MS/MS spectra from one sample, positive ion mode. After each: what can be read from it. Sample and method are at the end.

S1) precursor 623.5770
major (>20%): m/z 81.0707 [C6H9+], 95.0863 [C7H11+], 159.1171 [C12H15+], 161.1327 [C12H17+], 367.3367 [C27H43+], 623.5767 [C43H75O2+ (precursor)]
minor (<20%): m/z 105.0706 [C8H9+], 109.1018 [C8H13+], 173.1326 [C13H17+], 368.3403
Best ion formula, uncertain: C43H75O2+. Class: Steroids and steroid derivatives. (p = 0.76). tR 17.0 min.
Candidates, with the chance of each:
  CCCCCCCCCCCCCCCC(=O)OC1CCC2(C)C(=CC=C3C2CCC2(C)C3CCC2C(C)CCCC(C)C)C1 as [M+H]+: 17%
  CCCCCCCCCCCCCCCC(=O)OC1CCC2(C)C3CCC4(C)C(C(C)CCCC(C)C)CCC4C3CC3OC32C1 as [M+H-H2O]+: 4%
  something else: 79%

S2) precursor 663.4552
major (>20%): m/z 91.9342, 327.0794 [C18H16O4P+], 383.1407 [C22H24O4P+], 439.2034 [C26H32O4P+], 495.2661 [C30H40O4P+ (loss of C12H24)], 551.3286 [C34H48O4P+ (loss of C8H16)], 607.3918 [C38H56O4P+ (loss of C4H8)], 663.4539 [C42H64O4P+ (precursor)]
minor (<20%): m/z 57.0707 [C4H9+], 91.9283
[M+H]+ of C42H63O4P; probably Tris(2,4-di-tert-butylphenyl)phosphate, CC(C)(C)c1ccc(OP(=O)(Oc2ccc(C(C)(C)C)cc2C(C)(C)C)Oc2ccc(C(C)(C)C)cc2C(C)(C)C)c(C(C)(C)C)c1 or a near isomer. Class: Organic phosphoric acids and derivatives. (p = 0.77). tR 17.2 min.
Candidates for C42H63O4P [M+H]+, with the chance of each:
  Tris(2,4-di-tert-butylphenyl)phosphate, CC(C)(C)c1ccc(OP(=O)(Oc2ccc(C(C)(C)C)cc2C(C)(C)C)Oc2ccc(C(C)(C)C)cc2C(C)(C)C)c(C(C)(C)C)c1: 30%
  tris(3,5-ditert-butylphenyl) phosphate, CC(C)(C)c1cc(OP(=O)(Oc2cc(C(C)(C)C)cc(C(C)(C)C)c2)Oc2cc(C(C)(C)C)cc(C(C)(C)C)c2)cc(C(C)(C)C)c1: 5%
  tris[2-(2,4,4-trimethylpentan-2-yl)phenyl] phosphate, CC(C)(C)CC(C)(C)c1ccccc1OP(=O)(Oc1ccccc1C(C)(C)CC(C)(C)C)Oc1ccccc1C(C)(C)CC(C)(C)C: 5%
  something else: 60%

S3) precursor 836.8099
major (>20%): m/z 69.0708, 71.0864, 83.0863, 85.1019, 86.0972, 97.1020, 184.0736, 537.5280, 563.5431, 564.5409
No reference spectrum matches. No formula scored well. Low-mass fragments fit 97.1020 C7H13+, 86.0972 C5H12N+, 85.1019 C6H13+, 83.0863 C6H11+, 71.0864 C5H11+, 69.0708 C5H9+. tR 17.3 min.

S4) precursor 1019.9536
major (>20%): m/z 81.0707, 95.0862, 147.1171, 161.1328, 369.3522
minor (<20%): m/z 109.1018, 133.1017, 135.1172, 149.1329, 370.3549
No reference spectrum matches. No formula scored well. Low-mass fragments fit 161.1328 C12H17+, 149.1329 C11H17+, 147.1171 C11H15+, 135.1172 C10H15+, 133.1017 C10H13+, 109.1018 C8H13+, 95.0862 C7H11+, 81.0707 C6H9+. tR 17.2 min.

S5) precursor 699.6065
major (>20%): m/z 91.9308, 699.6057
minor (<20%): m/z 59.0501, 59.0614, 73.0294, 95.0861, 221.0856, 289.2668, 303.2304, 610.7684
The ion is C47H80NaO2+. A better scan would help confirm this. tR 17.2 min.

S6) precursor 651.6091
major (>20%): m/z 81.0707 [C6H9+], 95.0862 [C7H11+], 363.3257 [C24H43O2+], 369.3526 [C27H45+]
minor (<20%): m/z 79.0551 [C6H7+], 93.0708 [C7H9+], 107.0862 [C8H11+], 109.1019 [C8H13+], 135.1174 [C10H15+], 651.6136 [C45H79O2+ (precursor)]
A weak lead: CE 18:1, C45H78O2, [M+H]+. (p = 0.58). tR 17.3 min.

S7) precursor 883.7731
major (>20%): m/z 883.7739 [C55H104NaO6+ (precursor)]
minor (<20%): m/z 67.0551 [C5H7+], 69.0707 [C5H9+], 71.0864 [C5H11+], 81.0707 [C6H9+], 83.0862 [C6H11+], 85.1021 [C6H13+], 95.0862 [C7H11+], 97.1016 [C7H13+], 109.1017 [C8H13+]
Ion C55H104NaO6+, likely [M+Na]+ of C55H104O6; structure open. Class: Glycerolipids. (p = 0.87). tR 17.1 min.

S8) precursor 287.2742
major (>20%): m/z 81.0707 [C6H9+], 95.0863 [C7H11+ (loss of C14H24)], 109.1019 [C8H13+ (loss of C13H22)], 113.0602, 133.1017 [C10H13+ (loss of C11H22)], 135.1172 [C10H15+ (loss of C11H20)], 147.1171 [C11H15+ (loss of C10H20)], 161.1328 [C12H17+ (loss of C9H18)], 175.1484 [C13H19+ (loss of C8H16)], 287.2740 [C21H35+ (precursor)]
The ion is C21H35+. (p = 0.99). tR 17.3 min.

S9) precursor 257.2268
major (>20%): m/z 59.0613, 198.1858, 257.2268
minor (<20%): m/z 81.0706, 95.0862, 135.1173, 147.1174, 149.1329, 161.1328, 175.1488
The ion is C19H29+. tR 17.3 min.

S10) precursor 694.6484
major (>20%): m/z 95.0862 [C7H11+], 109.1018 [C8H13+], 135.1172 [C10H15+], 147.1171 [C11H15+], 161.1327 [C12H17+], 397.3839 [C29H49+]
minor (<20%): m/z 59.0613, 81.0708 [C6H9+], 175.1486 [C13H19+], 398.3862
[M+NH4]+ of C47H80O2; probably SE 29:1/18:2, CCCCCC=CCC=CCCCCCCCC(=O)OC1CCC2(C)C(=CCC3C2CCC2(C)C(C(C)CCC(CC)C(C)C)CCC32)C1 or a near isomer. Class: Steroids and steroid derivatives. (p = 0.81). tR 17.2 min.
Candidates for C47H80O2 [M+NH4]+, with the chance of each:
  SE 29:1/18:2, CCCCCC=CCC=CCCCCCCCC(=O)OC1CCC2(C)C(=CCC3C2CCC2(C)C(C(C)CCC(CC)C(C)C)CCC32)C1: 39%
  CCCCCCCCCC=CC=CCCCCCC(=O)OC1CCC2(C)C(=CCC3C2CCC2(C)C(C(C)CCC(C)C(C)C)CCC32)C1: 4%
  CCCCCC1CC1CC1CC1CCCCCCCC(=O)OC1CCC2(C)C(=CCC3C2CCC2(C)C(C(C)CCCC(C)C)CCC32)C1: 3%
  something else: 54%

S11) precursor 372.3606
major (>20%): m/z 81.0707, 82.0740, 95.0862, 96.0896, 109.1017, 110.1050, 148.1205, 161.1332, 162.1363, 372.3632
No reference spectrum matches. No formula scored well. Low-mass fragments fit 161.1332 C12H17+, 109.1017 C8H13+, 95.0862 C7H11+, 81.0707 C6H9+. tR 17.3 min.

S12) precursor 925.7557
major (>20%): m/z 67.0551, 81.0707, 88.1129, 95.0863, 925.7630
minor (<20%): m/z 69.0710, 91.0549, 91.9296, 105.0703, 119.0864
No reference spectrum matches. No formula scored well. Low-mass fragments fit 119.0864 C9H11+, 105.0703 C8H9+, 95.0863 C7H11+, 91.0549 C7H7+, 88.1129 C5H14N+, 81.0707 C6H9+, 69.0710 C5H9+, 67.0551 C5H7+. tR 17.1 min.

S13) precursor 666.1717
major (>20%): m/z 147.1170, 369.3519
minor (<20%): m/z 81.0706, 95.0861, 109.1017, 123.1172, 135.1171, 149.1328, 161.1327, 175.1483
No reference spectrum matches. No formula scored well. Low-mass fragments fit 161.1327 C12H17+, 149.1328 C11H17+, 147.1170 C11H15+, 135.1171 C10H15+, 123.1172 C9H15+, 109.1017 C8H13+, 95.0861 C7H11+, 81.0706 C6H9+. tR 17.0 min.

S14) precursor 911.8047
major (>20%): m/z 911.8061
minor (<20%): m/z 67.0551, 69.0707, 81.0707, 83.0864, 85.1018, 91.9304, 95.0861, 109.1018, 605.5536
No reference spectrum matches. No formula scored well. Low-mass fragments fit 109.1018 C8H13+, 95.0861 C7H11+, 85.1018 C6H13+, 83.0864 C6H11+, 81.0707 C6H9+, 69.0707 C5H9+, 67.0551 C5H7+. tR 17.3 min.

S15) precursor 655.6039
major (>20%): m/z 81.0707 [C6H9+], 95.0862 [C7H11+], 105.0707 [C8H9+], 133.1015 [C10H13+], 159.1173 [C12H15+], 367.3368 [C27H43+], 399.3630 [C28H47O+], 655.6027 [C44H79O3+ (precursor)]
minor (<20%): m/z 69.0708 [C5H9+], 147.1169 [C11H15+]
Ion C44H79O3+, likely [M+H]+ of C44H78O3; structure open. Class: Steroids and steroid derivatives. (p = 0.88). tR 17.0 min.

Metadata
Source: Homo sapiens
Mass spectrometer: Q-Exactive
Preparation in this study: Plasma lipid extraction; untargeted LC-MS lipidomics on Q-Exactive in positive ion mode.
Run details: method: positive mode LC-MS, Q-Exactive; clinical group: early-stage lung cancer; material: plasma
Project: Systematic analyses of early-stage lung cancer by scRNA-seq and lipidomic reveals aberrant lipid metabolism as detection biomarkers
